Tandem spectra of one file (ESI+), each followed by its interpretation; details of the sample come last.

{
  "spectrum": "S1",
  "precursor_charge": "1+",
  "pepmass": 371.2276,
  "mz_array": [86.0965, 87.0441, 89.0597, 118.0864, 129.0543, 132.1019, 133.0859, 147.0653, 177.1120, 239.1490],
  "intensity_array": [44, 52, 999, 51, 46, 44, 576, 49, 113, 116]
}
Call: [M+H]+ of C16H34O9, probably Octaethylene glycol, OCCOCCOCCOCCOCCOCCOCCOCCO. Class: Organooxygen compounds. Confidence 0.89. tR 0.7 min.
Annotated peaks: m/z 239.1490 C10H23O6+; m/z 177.1120 C8H17O4+; m/z 147.0653 C6H11O4+; m/z 129.0543 C6H9O3+; m/z 89.0597 C4H9O2+; m/z 87.0441 C4H7O2+
Candidates for C16H34O9 [M+H]+, with the chance of each: 0.89 Octaethylene glycol, OCCOCCOCCOCCOCCOCCOCCOCCO; 0.11 something else

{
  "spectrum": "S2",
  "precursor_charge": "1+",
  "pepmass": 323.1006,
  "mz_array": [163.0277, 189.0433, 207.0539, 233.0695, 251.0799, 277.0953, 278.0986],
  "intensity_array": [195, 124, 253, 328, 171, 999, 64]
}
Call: Reads as metal adduct ion. Confidence 0.51. tR 0.7 min.

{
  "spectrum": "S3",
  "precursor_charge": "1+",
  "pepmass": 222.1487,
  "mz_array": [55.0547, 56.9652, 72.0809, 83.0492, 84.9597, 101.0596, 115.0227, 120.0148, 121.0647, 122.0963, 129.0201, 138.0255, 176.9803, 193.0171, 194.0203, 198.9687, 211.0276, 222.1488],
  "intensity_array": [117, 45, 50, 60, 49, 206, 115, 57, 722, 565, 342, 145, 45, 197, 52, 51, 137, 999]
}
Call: Tentative composition C13H20NO2+. Confidence 0.78. tR 0.9 min.
Annotated peaks: m/z 222.1488 precursor; m/z 122.0963 C8H12N+; m/z 121.0647 C8H9O+; m/z 101.0596 C5H9O2+; m/z 83.0492 C5H7O+; m/z 72.0809 C4H10N+; m/z 55.0547 C4H7+

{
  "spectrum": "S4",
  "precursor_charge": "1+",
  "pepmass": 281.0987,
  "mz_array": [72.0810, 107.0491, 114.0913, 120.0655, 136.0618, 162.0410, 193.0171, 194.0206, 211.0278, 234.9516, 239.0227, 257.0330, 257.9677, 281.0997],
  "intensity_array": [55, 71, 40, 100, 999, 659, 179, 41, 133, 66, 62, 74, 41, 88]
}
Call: [M+H]+ of C10H12N6O4; best candidate, uncertain: 3-hydroxy-2-(7H-purin-6-ylcarbamoylamino)butanoic acid, CC(O)C(NC(=O)Nc1ncnc2nc[nH]c12)C(=O)O. Confidence 0.61. tR 0.8 min.
Annotated peaks: m/z 281.0997 precursor; m/z 162.0410 C6H4N5O+; m/z 136.0618 C5H6N5+; m/z 120.0655 C4H10NO3+; m/z 72.0810 C4H10N+
Candidates for C10H12N6O4 [M+H]+, with the chance of each: 0.61 3-hydroxy-2-(7H-purin-6-ylcarbamoylamino)butanoic acid, CC(O)C(NC(=O)Nc1ncnc2nc[nH]c12)C(=O)O; 0.39 something else

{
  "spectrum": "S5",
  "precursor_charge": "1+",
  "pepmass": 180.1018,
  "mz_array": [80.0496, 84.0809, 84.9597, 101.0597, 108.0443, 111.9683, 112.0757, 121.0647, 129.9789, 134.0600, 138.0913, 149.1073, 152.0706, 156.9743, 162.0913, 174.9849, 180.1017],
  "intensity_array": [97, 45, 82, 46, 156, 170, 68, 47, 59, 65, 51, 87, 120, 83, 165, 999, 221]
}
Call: Ion C10H14NO2+, likely [M+H]+ of C10H13NO2; structure open. Some main peaks are unassigned, so the spectrum may be mixed. tR 0.9 min.

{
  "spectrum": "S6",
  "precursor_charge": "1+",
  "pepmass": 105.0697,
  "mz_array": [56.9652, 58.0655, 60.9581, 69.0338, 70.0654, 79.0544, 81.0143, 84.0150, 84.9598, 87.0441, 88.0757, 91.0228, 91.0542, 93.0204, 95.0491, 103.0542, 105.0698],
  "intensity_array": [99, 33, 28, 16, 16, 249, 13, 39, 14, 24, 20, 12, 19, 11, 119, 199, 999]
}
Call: The ion is C8H9+. tR 0.9 min.

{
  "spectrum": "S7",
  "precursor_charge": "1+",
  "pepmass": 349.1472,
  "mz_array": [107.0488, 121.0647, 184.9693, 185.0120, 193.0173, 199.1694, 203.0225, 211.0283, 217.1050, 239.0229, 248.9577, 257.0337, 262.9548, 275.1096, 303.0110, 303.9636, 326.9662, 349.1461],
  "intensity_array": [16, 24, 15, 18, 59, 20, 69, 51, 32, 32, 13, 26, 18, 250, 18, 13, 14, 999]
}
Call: Neutral losses: C5H8O4 to 217.1050. Fragments with one fitting formula: 121.0647 C8H9O+. tR 0.9 min.

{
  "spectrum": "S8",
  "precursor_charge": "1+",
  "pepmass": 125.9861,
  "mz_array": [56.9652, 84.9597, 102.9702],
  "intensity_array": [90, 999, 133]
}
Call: Likely calcium adduct ion: CaC3H4NO2+. Confidence 0.65. tR 0.7 min.

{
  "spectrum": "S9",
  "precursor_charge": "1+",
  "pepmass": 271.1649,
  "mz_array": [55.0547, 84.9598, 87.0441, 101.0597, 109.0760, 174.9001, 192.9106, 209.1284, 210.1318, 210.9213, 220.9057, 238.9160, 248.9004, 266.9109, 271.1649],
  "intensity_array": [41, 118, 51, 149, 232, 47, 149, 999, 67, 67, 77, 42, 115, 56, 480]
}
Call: Ion C13H23N2O4+, likely [M+H]+ of C13H22N2O4; structure open. This scan alone may not settle the call. Confidence 0.71. tR 0.9 min.
Annotated peaks: m/z 271.1649 precursor; m/z 209.1284 C11H17N2O2+ loss of C2H6O2; m/z 109.0760 C6H9N2+; m/z 101.0597 C5H9O2+; m/z 87.0441 C4H7O2+; m/z 55.0547 C4H7+

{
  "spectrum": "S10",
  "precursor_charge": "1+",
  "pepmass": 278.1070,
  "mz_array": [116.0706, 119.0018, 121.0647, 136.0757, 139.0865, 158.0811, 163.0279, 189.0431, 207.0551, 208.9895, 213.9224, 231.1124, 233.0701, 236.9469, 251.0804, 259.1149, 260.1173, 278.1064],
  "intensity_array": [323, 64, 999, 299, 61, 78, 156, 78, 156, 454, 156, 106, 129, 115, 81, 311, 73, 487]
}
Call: Fragments with one fitting formula: 158.0811 C7H12NO3+, 139.0865 C7H11N2O+, 136.0757 C8H10NO+, 121.0647 C8H9O+, 116.0706 C5H10NO2+. Possible markers: 136.0757 (tyrosine immonium). tR 0.7 min.

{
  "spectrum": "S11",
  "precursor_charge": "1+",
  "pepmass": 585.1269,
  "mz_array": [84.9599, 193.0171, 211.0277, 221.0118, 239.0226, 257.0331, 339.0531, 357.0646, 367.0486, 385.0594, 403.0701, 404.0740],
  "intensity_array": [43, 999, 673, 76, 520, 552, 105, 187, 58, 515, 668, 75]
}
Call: Candidate ion formulas, none certain: C25H29O14S+ (score 0.36, explains 96%). tR 0.9 min.

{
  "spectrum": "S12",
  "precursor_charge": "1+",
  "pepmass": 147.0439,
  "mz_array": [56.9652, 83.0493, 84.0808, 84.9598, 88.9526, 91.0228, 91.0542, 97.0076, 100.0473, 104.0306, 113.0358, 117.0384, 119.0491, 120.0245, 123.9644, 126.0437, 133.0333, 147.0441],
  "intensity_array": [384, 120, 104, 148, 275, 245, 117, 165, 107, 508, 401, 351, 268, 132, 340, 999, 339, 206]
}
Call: Neutral losses: CO to 119.0491. Fragments with one fitting formula: 91.0542 C7H7+, 84.0808 C5H10N+, 83.0493 C5H7O+. tR 0.8 min.

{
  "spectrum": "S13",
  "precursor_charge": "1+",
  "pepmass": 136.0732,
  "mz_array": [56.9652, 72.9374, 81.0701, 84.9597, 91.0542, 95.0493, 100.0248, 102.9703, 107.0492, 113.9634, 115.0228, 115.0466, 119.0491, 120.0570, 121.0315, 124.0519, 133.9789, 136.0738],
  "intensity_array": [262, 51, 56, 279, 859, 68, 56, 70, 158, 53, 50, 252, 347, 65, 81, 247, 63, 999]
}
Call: The ion is C6H11NNaO+. Another ion of the same compound would help confirm this. tR 0.9 min.

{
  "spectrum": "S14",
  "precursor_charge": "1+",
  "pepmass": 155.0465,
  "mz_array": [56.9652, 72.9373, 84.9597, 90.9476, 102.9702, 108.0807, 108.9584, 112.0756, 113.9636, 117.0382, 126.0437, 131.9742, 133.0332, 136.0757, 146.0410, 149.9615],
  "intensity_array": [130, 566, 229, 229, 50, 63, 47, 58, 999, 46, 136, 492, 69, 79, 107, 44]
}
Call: No confident match or formula. tR 0.7 min.

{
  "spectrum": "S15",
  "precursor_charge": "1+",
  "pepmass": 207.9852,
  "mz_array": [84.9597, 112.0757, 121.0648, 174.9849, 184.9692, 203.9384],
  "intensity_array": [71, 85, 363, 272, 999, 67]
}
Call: Likely calcium adduct ion: CaC6H6N3OS+. Confidence 0.63. tR 0.8 min.

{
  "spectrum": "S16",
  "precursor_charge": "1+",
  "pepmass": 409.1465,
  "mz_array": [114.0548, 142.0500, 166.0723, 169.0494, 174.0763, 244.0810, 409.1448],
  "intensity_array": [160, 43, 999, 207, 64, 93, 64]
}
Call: Fragments with one fitting formula: 166.0723 C6H8N5O+, 114.0548 C5H8NO2+. Candidate ion formulas, none certain: C16H21N6O7+ (score 0.41, explains 96%). tR 0.8 min.

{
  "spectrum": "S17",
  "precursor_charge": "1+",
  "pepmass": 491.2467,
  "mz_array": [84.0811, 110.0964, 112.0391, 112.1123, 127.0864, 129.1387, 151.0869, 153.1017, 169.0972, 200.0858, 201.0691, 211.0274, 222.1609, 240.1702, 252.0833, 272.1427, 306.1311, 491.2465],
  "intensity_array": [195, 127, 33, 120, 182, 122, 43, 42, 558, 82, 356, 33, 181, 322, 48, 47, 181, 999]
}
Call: Fragments with one fitting formula: 169.0972 C8H13N2O2+, 151.0869 C8H11N2O+, 129.1387 C7H17N2+, 127.0864 C6H11N2O+, 112.1123 C7H14N+, 112.0391 C5H6NO2+, 110.0964 C7H12N+, 84.0811 C5H10N+. Possible markers: 84.0811 (lysine or pipecolate immonium). tR 0.9 min.

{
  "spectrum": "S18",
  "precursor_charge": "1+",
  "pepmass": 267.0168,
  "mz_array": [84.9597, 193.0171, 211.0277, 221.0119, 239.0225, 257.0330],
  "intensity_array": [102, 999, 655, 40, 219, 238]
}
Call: Reads as metal adduct ion. Confidence 0.89. tR 0.8 min.

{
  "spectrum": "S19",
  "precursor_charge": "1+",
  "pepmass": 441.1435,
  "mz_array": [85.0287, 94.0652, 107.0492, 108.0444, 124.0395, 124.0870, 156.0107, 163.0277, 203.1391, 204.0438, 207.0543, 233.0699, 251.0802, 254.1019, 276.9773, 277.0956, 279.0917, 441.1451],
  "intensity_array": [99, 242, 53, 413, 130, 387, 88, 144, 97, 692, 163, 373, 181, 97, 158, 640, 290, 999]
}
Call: [M+H]+ of C18H24N4O7S; best candidate, uncertain: Cc1cc(C)nc(NS(=O)(=O)c2ccc(NC3OC(CO)C(O)C(O)C3O)cc2)n1. Class: Benzene and substituted derivatives. Confidence 0.65. tR 0.8 min.
Annotated peaks: m/z 441.1451 precursor; m/z 279.0917 C12H15N4O2S+; m/z 277.0956 C9H17N4O4S+; m/z 254.1019 C12H16NO5+; m/z 203.1391 C9H19N2O3+; m/z 156.0107 C6H6NO2S+; m/z 124.0870 C6H10N3+; m/z 124.0395 C6H6NO2+; m/z 108.0444 C6H6NO+; m/z 107.0492 C7H7O+; m/z 94.0652 C6H8N+; m/z 85.0287 C4H5O2+
Candidates for C18H24N4O7S [M+H]+, with the chance of each: 0.65 Cc1cc(C)nc(NS(=O)(=O)c2ccc(NC3OC(CO)C(O)C(O)C3O)cc2)n1; 0.35 something else

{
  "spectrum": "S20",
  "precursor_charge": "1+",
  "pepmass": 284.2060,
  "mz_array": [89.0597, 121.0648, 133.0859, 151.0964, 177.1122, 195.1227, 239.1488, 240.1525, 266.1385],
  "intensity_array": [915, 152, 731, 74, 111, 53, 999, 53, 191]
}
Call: [M+NH4]+ of C12H26O6; best candidate, uncertain: 3,6,9,12,15-Pentaoxaheptadecan-1-ol, CCOCCOCCOCCOCCOCCO. Class: Organooxygen compounds. Confidence 0.54. tR 0.7 min.
Annotated peaks: m/z 239.1488 C10H23O6+ loss of C2H7N; m/z 195.1227 C8H19O5+ loss of C4H11NO; m/z 151.0964 C6H15O4+; m/z 121.0648 C8H9O+; m/z 89.0597 C4H9O2+
Candidates for C12H26O6 [M+NH4]+, with the chance of each: 0.54 3,6,9,12,15-Pentaoxaheptadecan-1-ol, CCOCCOCCOCCOCCOCCO; 0.46 something else

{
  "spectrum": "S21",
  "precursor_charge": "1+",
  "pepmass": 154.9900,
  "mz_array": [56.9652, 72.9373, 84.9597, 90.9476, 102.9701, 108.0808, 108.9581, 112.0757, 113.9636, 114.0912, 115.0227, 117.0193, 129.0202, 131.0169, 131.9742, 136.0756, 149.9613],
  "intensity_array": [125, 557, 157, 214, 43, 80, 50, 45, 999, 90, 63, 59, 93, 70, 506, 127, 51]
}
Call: Reads as inorganic or metal-containing ion. Confidence 0.80. tR 0.9 min.

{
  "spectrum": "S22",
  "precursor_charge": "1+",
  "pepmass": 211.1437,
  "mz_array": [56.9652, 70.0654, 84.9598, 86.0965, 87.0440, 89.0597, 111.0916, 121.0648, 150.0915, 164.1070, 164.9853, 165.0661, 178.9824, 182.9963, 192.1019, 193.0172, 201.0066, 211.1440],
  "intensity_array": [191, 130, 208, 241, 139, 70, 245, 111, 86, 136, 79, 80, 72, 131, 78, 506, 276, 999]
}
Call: Ion C11H19N2O2+, likely [M+NH4]+ of C11H15NO2; structure open. tR 0.9 min.

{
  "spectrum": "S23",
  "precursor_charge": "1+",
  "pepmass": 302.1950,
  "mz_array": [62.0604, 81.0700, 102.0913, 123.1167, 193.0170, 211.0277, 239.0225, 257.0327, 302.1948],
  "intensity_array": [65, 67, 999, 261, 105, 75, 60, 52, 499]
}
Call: [M+H]+ of C15H27NO5; best candidate, uncertain: CC1(C)CC(OC(=O)CCC(=O)O)CC(C)(C)N1CCO. Confidence 0.62. tR 0.8 min.
Annotated peaks: m/z 302.1948 precursor; m/z 123.1167 C9H15+; m/z 102.0913 C5H12NO+; m/z 81.0700 C6H9+; m/z 62.0604 C2H8NO+
Candidates for C15H27NO5 [M+H]+, with the chance of each: 0.62 CC1(C)CC(OC(=O)CCC(=O)O)CC(C)(C)N1CCO; 0.05 CC1(C)CC(O)CC(C)(C)N1CCOC(=O)CCC(=O)O; 0.04 CCON1C(C)(C)CC(OC(=O)CCC(=O)O)CC1(C)C; 0.03 CC(O)N1C(C)(C)CC(OC(=O)CCC(=O)O)CC1(C)C; 0.26 something else

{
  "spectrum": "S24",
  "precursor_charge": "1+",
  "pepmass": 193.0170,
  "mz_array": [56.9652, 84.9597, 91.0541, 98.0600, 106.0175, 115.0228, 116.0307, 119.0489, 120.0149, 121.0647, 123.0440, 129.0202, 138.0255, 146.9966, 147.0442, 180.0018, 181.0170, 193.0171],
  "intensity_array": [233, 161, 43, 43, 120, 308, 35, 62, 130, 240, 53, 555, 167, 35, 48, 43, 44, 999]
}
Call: No annotation. tR 0.8 min.

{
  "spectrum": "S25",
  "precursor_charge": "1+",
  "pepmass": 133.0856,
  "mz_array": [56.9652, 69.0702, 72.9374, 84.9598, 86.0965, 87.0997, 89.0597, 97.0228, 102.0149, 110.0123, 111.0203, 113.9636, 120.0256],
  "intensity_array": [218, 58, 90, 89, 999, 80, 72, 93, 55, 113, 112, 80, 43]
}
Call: Fragments with one fitting formula: 89.0597 C4H9O2+, 69.0702 C5H9+. tR 0.7 min.

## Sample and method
Sample origin: Homo sapiens
MS platform: Q Exactive
Study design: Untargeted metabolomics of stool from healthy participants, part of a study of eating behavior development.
Extract: ethanol-water (9:1)
Material: stool
Clinical group: healthy
Method: C18 RP-UHPLC, Q Exactive, positive mode
Project: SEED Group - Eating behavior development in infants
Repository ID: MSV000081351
